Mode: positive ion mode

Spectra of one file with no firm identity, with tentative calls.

{"spectrum": "S1", "parent_mz": 401.1794, "rt_seconds": 174, "peaks": {"116.837": 0.01,"239.126": [0.01, "C11H20NaO4+"],"241.255": 0.01,"401.178": [1.00, "precursor"]}}
Assignment: Tentative composition C17H30NaO9+. A better scan would help confirm this.

{"spectrum": "S2", "parent_mz": 588.2654, "rt_seconds": 178, "peaks": {"105.070": [0.05, "C8H9+"],"131.049": [0.06, "C9H7O+"],"133.065": [0.07, "C9H9O+"],"137.060": 0.03,"150.068": 0.03,"151.076": 0.03,"163.075": [0.15, "C10H11O2+"],"165.091": [0.04, "C10H13O2+"],"167.071": [0.04, "C9H11O3+"],"179.070": 0.04,"193.086": [0.36, "C11H13O3+"],"211.097": [1.00, "C11H15O4+"],"213.112": 0.03,"361.163": 0.04}}
Assignment: [M+NH4]+ of C27H38O13; a weak lead is COc1cc(C(O)C(CO)Oc2c(OC)cc(CCCO)cc2OC)ccc1OC1OC(CO)C(O)C(O)C1O or something close to it. Likely class: Lignan glycosides.

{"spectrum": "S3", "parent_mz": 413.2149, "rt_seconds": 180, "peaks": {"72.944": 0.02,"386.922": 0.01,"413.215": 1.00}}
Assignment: Ion formula C19H34NaO8+; adduct and structure open. Another ion of the same compound would help confirm this.

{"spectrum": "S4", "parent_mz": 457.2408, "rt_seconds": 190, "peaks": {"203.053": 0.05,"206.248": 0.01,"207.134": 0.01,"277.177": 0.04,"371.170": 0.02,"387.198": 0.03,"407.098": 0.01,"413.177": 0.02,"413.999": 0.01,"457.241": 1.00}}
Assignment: Ion formula C21H38NaO9+; adduct and structure open. A better scan would help confirm this.

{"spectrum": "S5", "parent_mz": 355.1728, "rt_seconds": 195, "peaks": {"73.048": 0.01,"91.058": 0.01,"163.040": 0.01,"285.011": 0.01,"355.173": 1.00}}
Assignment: Ion formula C16H28NaO7+; adduct and structure open. Another ion of the same compound would help confirm this.

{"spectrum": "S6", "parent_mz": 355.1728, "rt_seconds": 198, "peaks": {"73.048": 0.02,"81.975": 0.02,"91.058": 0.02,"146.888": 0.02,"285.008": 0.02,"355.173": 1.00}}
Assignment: Ion formula C16H28NaO7+; adduct and structure open. Another ion of the same compound would help confirm this.

{"spectrum": "S7", "parent_mz": 355.1727, "rt_seconds": 204, "peaks": {"73.047": 0.03,"82.038": 0.01,"91.058": 0.01,"175.076": 0.01,"201.037": [0.03, "C6H10NaO6+"],"203.053": [0.47, "C6H12NaO6+"],"229.787": 0.01,"355.172": [1.00, "precursor"]}}
Assignment: Likely formula C16H28O7 ([M+Na]+, ion C16H28NaO7+). A better scan would help confirm this.

{"spectrum": "S8", "parent_mz": 455.2254, "rt_seconds": 207, "peaks": {"72.900": 0.01,"162.847": 0.01,"203.053": [0.02, "C6H12NaO6+"],"237.121": 0.01,"243.855": 0.01,"275.160": 0.01,"277.178": [0.02, "C15H26NaO3+"],"293.172": [0.01, "C15H26NaO4+"],"343.173": [0.01, "C15H28NaO7+"],"367.174": [0.02, "C17H28NaO7+ (C4H8O2 lost)"],"369.152": [0.02, "C16H26NaO8+ (C5H10O lost)"],"385.185": [0.07, "C17H30NaO8+ (C4H6O lost)"],"455.225": [1.00, "precursor"]}}
Assignment: Tentative composition C21H36NaO9+.

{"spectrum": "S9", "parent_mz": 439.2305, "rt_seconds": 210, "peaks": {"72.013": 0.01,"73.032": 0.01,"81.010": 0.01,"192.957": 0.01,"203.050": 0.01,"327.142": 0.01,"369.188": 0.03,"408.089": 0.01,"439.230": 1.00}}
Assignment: Tentative composition C21H36NaO8+.

{"spectrum": "S10", "parent_mz": 455.2257, "rt_seconds": 212, "peaks": {"208.847": 0.02,"369.154": [0.02, "C16H26NaO8+ (C5H10O lost)"],"385.183": [0.05, "C17H30NaO8+ (C4H6O lost)"],"455.226": [1.00, "precursor"]}}
Assignment: Tentative composition C21H36NaO9+. A better scan would help confirm this.

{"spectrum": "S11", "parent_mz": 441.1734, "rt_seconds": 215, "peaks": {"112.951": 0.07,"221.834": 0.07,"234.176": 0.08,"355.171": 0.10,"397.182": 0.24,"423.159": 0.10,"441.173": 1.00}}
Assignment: Tentative composition C19H30NaO10+.

{"spectrum": "S12", "parent_mz": 373.2222, "rt_seconds": 217, "peaks": {"81.071": [0.06, "C6H9+"],"95.086": [0.15, "C7H11+"],"107.086": [0.08, "C8H11+"],"109.102": [0.69, "C8H13+"],"119.086": [0.39, "C9H11+"],"121.102": [0.10, "C9H13+"],"123.081": [0.07, "C8H11O+"],"133.101": [0.19, "C10H13+"],"135.117": [1.00, "C10H15+"],"149.133": [0.06, "C11H17+"],"151.148": [0.07, "C11H19+"],"175.148": [0.47, "C13H19+"],"193.159": [0.83, "C13H21O+"],"211.170": [0.84, "C13H23O2+"]}}
Assignment: Likely formula C19H32O7 ([M+H]+, ion C19H33O7+). Likely class: Fatty Acyls.
Candidates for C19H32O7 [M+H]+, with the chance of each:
CC1=CC(=O)CC(C)(C)C1CCC(C)OC1OC(CO)C(O)C(O)C1O (0.12)
something else (0.88)

{"spectrum": "S13", "parent_mz": 439.2305, "rt_seconds": 217, "peaks": {"90.924": 0.02,"186.218": 0.02,"203.053": [0.10, "C6H12NaO6+"],"259.167": [0.02, "C15H24NaO2+"],"261.183": [0.05, "C15H26NaO2+"],"439.230": [1.00, "precursor"]}}
Assignment: Likely formula C21H36O8 ([M+Na]+, ion C21H36NaO8+).
Candidates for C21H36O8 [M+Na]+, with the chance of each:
C=CC(C)(O)CC=CC1(C)CCC(C(C)(C)OC2OC(CO)C(O)C(O)C2O)O1 (0.22)
Atractyloside G, C=C1C(O)C(O)CC2(C)CCC(C(C)(C)OC3OC(CO)C(O)C(O)C3O)CC12 (0.04)
C=C1CC(O)C(O)C2(C)CCC(C(C)(C)OC3OC(CO)C(O)C(O)C3O)CC12 (0.03)
something else (0.71)

{"spectrum": "S14", "parent_mz": 167.1431, "rt_seconds": 218, "peaks": {"67.055": [0.10, "C5H7+"],"69.070": [0.18, "C5H9+ (C6H10O lost)"],"71.050": [0.31, "C4H7O+ (C7H12 lost)"],"73.065": [0.12, "C4H9O+ (C7H10 lost)"],"81.070": [0.22, "C6H9+ (C5H10O lost)"],"84.960": 0.13,"93.070": [0.32, "C7H9+ (C4H10O lost)"],"95.086": [1.00, "C7H11+ (C4H8O lost)"],"107.086": [0.56, "C8H11+ (C3H8O lost)"],"109.102": [0.27, "C8H13+ (C3H6O lost)"],"121.102": [0.27, "C9H13+ (C2H6O lost)"],"123.117": [0.07, "C9H15+ (C2H4O lost)"],"149.132": [0.47, "C11H17+ (H2O lost)"],"167.143": [0.22, "precursor"]}}
Assignment: Likely formula C11H18O ([M+H]+, ion C11H19O+).

{"spectrum": "S15", "parent_mz": 439.2302, "rt_seconds": 225, "peaks": {"74.053": 0.03,"181.918": 0.04,"203.052": [0.17, "C6H12NaO6+"],"208.983": 0.03,"285.094": 0.05,"439.230": [1.00, "precursor"]}}
Assignment: Tentative composition C21H36NaO8+.

{"spectrum": "S16", "parent_mz": 149.1326, "rt_seconds": 239, "peaks": {"55.055": [0.08, "C4H7+ (C7H10 lost)"],"69.071": [0.14, "C5H9+ (C6H8 lost)"],"79.055": [0.11, "C6H7+ (C5H10 lost)"],"81.071": [0.16, "C6H9+ (C5H8 lost)"],"84.015": 0.07,"91.055": [0.09, "C7H7+ (C4H10 lost)"],"93.071": [0.53, "C7H9+ (C4H8 lost)"],"105.034": 1.00,"105.070": [0.08, "C8H9+ (C3H8 lost)"],"107.086": [0.80, "C8H11+ (C3H6 lost)"],"121.101": [0.51, "C9H13+ (C2H4 lost)"],"149.132": [0.28, "precursor"]}}
Assignment: Ion formula C11H17+; adduct and structure open.

{"spectrum": "S17", "parent_mz": 462.3061, "rt_seconds": 239, "peaks": {"71.049": [0.17, "C4H7O+"],"93.070": [0.32, "C7H9+"],"107.086": [0.53, "C8H11+"],"121.101": [0.42, "C9H13+"],"149.133": [1.00, "C11H17+"],"167.142": 0.19,"201.164": [0.16, "C15H21+"],"210.945": 0.15}}
Assignment: Likely formula C23H40O8 ([M+NH4]+, ion C23H44NO8+).

{"spectrum": "S18", "parent_mz": 439.2305, "rt_seconds": 242, "peaks": {"203.053": [0.03, "C6H12NaO6+"],"261.182": [0.03, "C15H26NaO2+"],"351.178": [0.02, "C17H28NaO6+ (C4H8O2 lost)"],"353.157": 0.03,"439.230": [1.00, "precursor"]}}
Assignment: Likely formula C21H36O8 ([M+Na]+, ion C21H36NaO8+). Likely class: Prenol lipids.

{"spectrum": "S19", "parent_mz": 439.2304, "rt_seconds": 251, "peaks": {"203.052": [0.10, "C6H12NaO6+"],"259.167": [0.03, "C15H24NaO2+"],"305.967": 0.02,"400.014": 0.02,"439.230": [1.00, "precursor"]}}
Assignment: Likely formula C21H36O8 ([M+Na]+, ion C21H36NaO8+).
Candidates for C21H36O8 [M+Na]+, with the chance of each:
C=CC(C)(O)CC=CC1(C)CCC(C(C)(C)OC2OC(CO)C(O)C(O)C2O)O1 (0.33)
C=C1CCC(O)C2(CO)CCC(C(C)(C)OC3OC(CO)C(O)C(O)C3O)CC12 (0.04)
CC1C(=O)CC2C(CO)CCC(C(C)(C)OC3OC(CO)C(O)C(O)C3O)CC12 (0.04)
something else (0.59)

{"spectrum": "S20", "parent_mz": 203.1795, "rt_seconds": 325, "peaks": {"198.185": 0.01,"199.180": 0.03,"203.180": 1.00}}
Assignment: Ion formula C15H23+; adduct and structure open. A better scan would help confirm this.

{"spectrum": "S21", "parent_mz": 518.3244, "rt_seconds": 412, "peaks": {"60.082": [0.05, "C3H10N+"],"86.097": [0.21, "C5H12N+"],"125.000": [0.12, "C2H6O4P+"],"184.073": [1.00, "C5H15NO4P+"],"518.327": [0.06, "precursor"]}}
Assignment: Likely formula C26H48NO7P ([M+H]+, ion C26H49NO7P+). Likely class: Glycerophospholipids.

{"spectrum": "S22", "parent_mz": 280.2636, "rt_seconds": 422, "peaks": {"57.071": [0.45, "C4H9+"],"67.055": [0.38, "C5H7+"],"69.071": [0.59, "C5H9+"],"74.097": [0.32, "C4H12N+"],"81.070": [0.81, "C6H9+"],"83.086": [0.66, "C6H11+"],"95.086": [1.00, "C7H11+"],"109.101": [0.49, "C8H13+"],"113.060": 0.31,"123.117": [0.34, "C9H15+"],"133.101": [0.49, "C10H13+"],"245.226": [0.71, "C18H29+ (H2O + NH3 lost)"],"263.237": [0.98, "C18H31O+ (NH3 lost)"],"280.264": [0.80, "precursor"]}}
Assignment: Tentatively the lipid FA 18:2 amide (C18H33NO, [M+H]+).

{"spectrum": "S23", "parent_mz": 520.3400, "rt_seconds": 439, "peaks": {"60.082": 0.02,"86.097": [0.13, "C5H12N+"],"125.000": [0.05, "C2H6O4P+"],"184.073": [1.00, "C5H15NO4P+"],"502.324": 0.02,"520.341": [0.08, "precursor"]}}
Assignment: Likely formula C26H50NO7P ([M+H]+, ion C26H51NO7P+). Likely class: Glycerophospholipids.

{"spectrum": "S24", "parent_mz": 758.4687, "rt_seconds": 509, "peaks": {"55.055": [0.17, "C4H7+"],"67.055": [0.38, "C5H7+"],"79.055": [0.16, "C6H7+"],"81.071": [0.28, "C6H9+"],"91.055": [0.18, "C7H7+"],"93.070": [0.22, "C7H9+"],"95.086": [0.17, "C7H11+"],"107.086": [0.20, "C8H11+"],"109.102": [0.16, "C8H13+"],"121.102": [0.15, "C9H13+"],"129.055": [0.18, "C6H9O3+"],"301.164": [1.00, "C15H25O6+"],"335.258": [0.52, "C21H35O3+"],"561.377": 0.34}}
Assignment: Likely formula C39H64O13 ([M+NH4]+, ion C39H68NO13+).

{"spectrum": "S25", "parent_mz": 740.4581, "rt_seconds": 526, "peaks": {"67.055": [0.09, "C5H7+"],"79.055": [0.09, "C6H7+"],"81.070": [0.17, "C6H9+"],"93.070": [0.14, "C7H9+"],"107.086": [0.15, "C8H11+"],"119.086": [0.08, "C9H11+"],"135.117": [0.10, "C10H15+"],"145.101": [0.13, "C11H13+"],"163.112": [0.15, "C11H15O+"],"227.129": [0.10, "C12H19O4+"],"261.222": [0.13, "C18H29O+"],"283.154": [1.00, "C15H23O5+"],"335.258": [0.78, "C21H35O3+"],"543.370": [0.45, "C33H51O6+"]}}
Assignment: Tentative composition C39H66NO12+.

{"spectrum": "S26", "parent_mz": 256.2635, "rt_seconds": 551, "peaks": {"57.071": [0.04, "C4H9+"],"69.071": [0.01, "C5H9+"],"71.086": [0.02, "C5H11+"],"74.061": [0.02, "C3H8NO+"],"83.086": [0.01, "C6H11+"],"85.102": [0.01, "C6H13+"],"88.076": [0.08, "C4H10NO+"],"102.092": [0.05, "C5H12NO+"],"116.107": [0.02, "C6H14NO+"],"130.123": [0.01, "C7H16NO+"],"256.263": [1.00, "precursor"]}}
Assignment: Likely Palmitamide, CCCCCCCCCCCCCCCC(N)=O or a close isomer (C16H33NO, [M+H]+). Likely class: Fatty Acyls.
Candidates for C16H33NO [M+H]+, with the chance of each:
Palmitamide, CCCCCCCCCCCCCCCC(N)=O (0.88)
something else (0.12)

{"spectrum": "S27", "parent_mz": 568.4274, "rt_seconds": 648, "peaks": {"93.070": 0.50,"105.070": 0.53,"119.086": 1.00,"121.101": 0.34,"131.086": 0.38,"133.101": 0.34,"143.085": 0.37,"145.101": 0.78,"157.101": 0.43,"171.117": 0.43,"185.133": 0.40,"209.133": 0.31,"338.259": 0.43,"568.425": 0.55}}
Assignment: By mass alone: 171.117 C13H15+, 157.101 C12H13+, 145.101 C11H13+, 133.101 C10H13+, 131.086 C10H11+, 121.101 C9H13+, 119.086 C9H11+, 105.070 C8H9+, 93.070 C7H9+.

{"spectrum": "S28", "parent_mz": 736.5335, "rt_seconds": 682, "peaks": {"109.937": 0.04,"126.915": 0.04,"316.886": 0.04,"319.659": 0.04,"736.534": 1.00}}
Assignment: Ion formula C40H75NNaO9+; adduct and structure open. Another ion of the same compound would help confirm this.
